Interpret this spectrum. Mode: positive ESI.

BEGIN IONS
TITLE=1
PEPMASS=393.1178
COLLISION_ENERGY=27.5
79.055 99 C6H7+
107.049 343 C7H7O+
153.018 292 C7H5O4+
167.070 269 C9H11O3+
169.065 94 C12H9O+
181.050 212 C9H9O4+
196.052 94
197.059 144 C13H9O2+
205.049 96 C11H9O4+
227.070 207 C14H11O3+
229.086 94 C14H13O3+
241.049 99 C14H9O4+
242.058 110 C14H10O4+•
243.065 133 C14H11O4+
254.057 106 C15H10O4+•
257.080 306 C15H13O4+
259.060 117 C14H11O5+
273.112 565 C16H17O4+
285.075 153
287.054 120 C15H11O6+
287.091 105 C16H15O5+
289.107 237 C16H17O5+
315.086 258 C17H15O6+
317.102 999 C17H17O6+
329.065 208 C17H13O7+
343.081 499 C18H15O7+
347.113 140 C18H19O7+
361.091 449 C18H17O8+
END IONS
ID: C19H21O9+; most likely C19H20O9 as [M+H]+. No structure assigned.

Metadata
Study organism: Clematis chinensis
Acquired on: Q Exactive
Project: Reference metabolome of Clematis chinensis, several tissues, redundant spectra removed
